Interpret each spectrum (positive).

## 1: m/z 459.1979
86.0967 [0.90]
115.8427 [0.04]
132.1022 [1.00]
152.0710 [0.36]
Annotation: Low-mass fragments fit 152.0710 C8H10NO2+, 132.1022 C6H14NO2+, 86.0967 C5H12N+. Tentative formulas, best first: C20H31N2O10+, score 0.32. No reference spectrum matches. Retention 0.4 min.

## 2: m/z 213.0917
81.0136 [0.05]
84.9601 [0.07]
88.0758 [0.10]
106.8967 [0.05]
113.0443 [0.05]
145.0435 [0.08]
153.0704 [0.23] [C12H9+ loss of C2H4O2]
181.0655 [0.23] [C13H9O+ loss of CH4O]
213.0914 [1.00] [precursor]
Annotation: The ion is C14H13O2+. Retention 1.9 min.
Ranked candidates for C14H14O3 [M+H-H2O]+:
  Kawain, COC1=CC(=O)OC(C=Cc2ccccc2)C1: 0.29
  none of these: 0.71

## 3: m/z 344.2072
69.0340 [0.30] [C4H5O+]
83.9102 [0.05]
107.0858 [0.15] [C8H11+]
111.0443 [0.14] [C6H7O2+]
119.0864 [0.06] [C9H11+]
129.0548 [0.45] [C6H9O3+]
135.0806 [1.00] [C9H11O+]
147.0655 [0.20] [C6H11O4+]
165.0763 [0.51] [C6H13O5+]
192.7869 [0.05]
222.8591 [0.06]
223.9958 [0.05]
286.2050 [0.06]
299.1512 [0.06]
Annotation: Tentative composition C17H30NO6+. Retention 2.0 min.

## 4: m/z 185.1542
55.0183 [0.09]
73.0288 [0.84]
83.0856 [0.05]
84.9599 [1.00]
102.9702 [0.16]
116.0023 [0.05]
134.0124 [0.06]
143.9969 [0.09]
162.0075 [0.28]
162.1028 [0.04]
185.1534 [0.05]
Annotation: Ion C11H21O2+, likely [M+H]+ of C11H20O2; structure open. Much of the strong signal is not assigned to this ion. Retention 5.1 min.

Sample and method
Sample origin: Homo sapiens
Instrument: Q Exactive
Study design: The study compares plasma metabolomes between disease states, with matched samples from the same children.
Run details: material: blood plasma; extract: methanol-water 4:1; clinical group: Kawasaki disease, acute illness; method: C18 reverse phase, positive mode, Q Exactive
Data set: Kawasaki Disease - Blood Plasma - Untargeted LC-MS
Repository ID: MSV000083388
